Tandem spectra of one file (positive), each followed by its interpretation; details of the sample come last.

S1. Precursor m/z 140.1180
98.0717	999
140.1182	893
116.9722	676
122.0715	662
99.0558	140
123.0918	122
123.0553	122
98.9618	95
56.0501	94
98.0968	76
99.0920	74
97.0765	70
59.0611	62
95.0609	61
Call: Ion formula C7H14N3+; adduct and structure open. Eluted at 1054 s.

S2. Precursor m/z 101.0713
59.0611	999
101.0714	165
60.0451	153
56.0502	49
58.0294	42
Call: C4H9N2O+; most likely C4H8N2O as [M+H]+. No structure assigned. Eluted at 1059 s.
Peak assignments: m/z 101.0714 precursor; m/z 60.0451 C2H6NO+ loss of C2H3N; m/z 59.0611 C2H7N2+ loss of C2H2O; m/z 58.0294 C2H4NO+ loss of C2H5N; m/z 56.0502 C3H6N+ loss of CH3NO

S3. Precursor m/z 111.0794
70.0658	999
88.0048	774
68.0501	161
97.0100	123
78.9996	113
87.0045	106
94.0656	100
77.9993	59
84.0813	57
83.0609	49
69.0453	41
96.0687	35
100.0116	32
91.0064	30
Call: Low-mass fragments fit 70.0658 C4H8N+, 68.0501 C4H6N+. Eluted at 1056 s.

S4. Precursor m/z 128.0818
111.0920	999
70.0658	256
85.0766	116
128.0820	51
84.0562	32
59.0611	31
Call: Ion formula probably C5H10N3O+. Much of the strong signal is not assigned to this ion. Eluted at 1061 s.

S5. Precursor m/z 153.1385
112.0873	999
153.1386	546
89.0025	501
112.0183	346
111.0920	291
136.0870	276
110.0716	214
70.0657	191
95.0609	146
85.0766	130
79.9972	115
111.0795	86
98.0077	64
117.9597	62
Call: Ion formula C9H17N2+; adduct and structure open. This ion alone may not settle the call. Eluted at 1056 s.

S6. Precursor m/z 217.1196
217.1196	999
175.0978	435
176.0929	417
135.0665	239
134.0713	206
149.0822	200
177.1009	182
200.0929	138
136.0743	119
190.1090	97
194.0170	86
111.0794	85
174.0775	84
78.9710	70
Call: Ion formula probably C10H13N6+. Eluted at 1056 s.
Peak assignments: m/z 217.1196 precursor; m/z 200.0929 C10H10N5+ loss of NH3; m/z 190.1090 C9H12N5+ loss of HCN; m/z 177.1009 C8H11N5+•; m/z 176.0929 C8H10N5+ loss of C2H3N; m/z 175.0978 C9H11N4+ loss of CH2N2; m/z 174.0775 C8H8N5+ loss of C2H5N; m/z 149.0822 C7H9N4+ loss of C3H4N2; m/z 136.0743 C6H8N4+•; m/z 135.0665 C6H7N4+ loss of C4H6N2; m/z 134.0713 C7H8N3+ loss of C3H5N3

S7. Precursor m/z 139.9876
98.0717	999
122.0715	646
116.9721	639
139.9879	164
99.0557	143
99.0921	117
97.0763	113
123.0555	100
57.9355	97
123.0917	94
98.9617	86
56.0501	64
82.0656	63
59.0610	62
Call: No annotation. Eluted at 1057 s.

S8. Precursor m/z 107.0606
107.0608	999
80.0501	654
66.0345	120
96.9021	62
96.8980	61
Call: C6H7N2+; most likely C6H6N2 as [M+H]+. No structure assigned. Eluted at 1054 s.
Peak assignments: m/z 107.0608 precursor; m/z 80.0501 C5H6N+ loss of HCN; m/z 66.0345 C4H4N+ loss of C2H3N
Chance of each structure for C6H6N2 [M+H]+: 2,8-diazabicyclo[3.2.1]octa-1,3,5(8)-triene, c1cc2nc(n1)CC2 (21%); not listed (79%)

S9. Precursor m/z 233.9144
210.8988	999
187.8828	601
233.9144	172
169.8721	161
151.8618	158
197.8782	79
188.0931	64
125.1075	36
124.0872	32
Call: Reads as inorganic or metal-containing ion. Eluted at 1058 s.

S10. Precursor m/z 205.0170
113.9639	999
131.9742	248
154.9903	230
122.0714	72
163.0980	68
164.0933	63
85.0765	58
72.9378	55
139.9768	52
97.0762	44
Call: Reads as inorganic or metal-containing ion. Eluted at 1056 s.

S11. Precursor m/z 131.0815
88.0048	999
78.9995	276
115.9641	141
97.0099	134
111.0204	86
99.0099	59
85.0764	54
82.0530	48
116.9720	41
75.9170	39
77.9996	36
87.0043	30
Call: Ion formula probably C5H11N2O2+. This ion alone may not settle the call. Much of the strong signal is not assigned to this ion. Eluted at 1060 s.

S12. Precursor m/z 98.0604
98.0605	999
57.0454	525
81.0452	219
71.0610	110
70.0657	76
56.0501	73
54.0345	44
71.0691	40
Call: Neutral losses: CO to 70.0657, C2H2O to 56.0501. Low-mass fragments fit 70.0657 C4H8N+, 57.0454 C2H5N2+, 56.0501 C3H6N+, 54.0345 C3H4N+. Eluted at 1053 s.

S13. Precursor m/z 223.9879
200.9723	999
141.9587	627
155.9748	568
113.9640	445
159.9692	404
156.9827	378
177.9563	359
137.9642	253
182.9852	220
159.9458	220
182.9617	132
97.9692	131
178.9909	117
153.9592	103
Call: Reads as inorganic or metal-containing ion. Eluted at 1058 s.

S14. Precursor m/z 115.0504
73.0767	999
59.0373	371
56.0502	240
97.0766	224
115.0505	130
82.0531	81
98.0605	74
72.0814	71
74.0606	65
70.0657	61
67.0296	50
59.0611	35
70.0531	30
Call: Ion formula probably C4H7N2O2+. Much of the strong signal is not assigned to this ion. Eluted at 1052 s.

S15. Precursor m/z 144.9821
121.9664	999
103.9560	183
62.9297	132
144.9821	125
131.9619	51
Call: Reads as inorganic or metal-containing ion. Eluted at 1053 s.

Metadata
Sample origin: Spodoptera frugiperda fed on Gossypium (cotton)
Mass spectrometer: Q Exactive
Preparation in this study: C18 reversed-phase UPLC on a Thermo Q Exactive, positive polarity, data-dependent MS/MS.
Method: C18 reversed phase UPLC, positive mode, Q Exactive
Material: larval faeces
Title: Massive Cotton pos gutcontent faeces
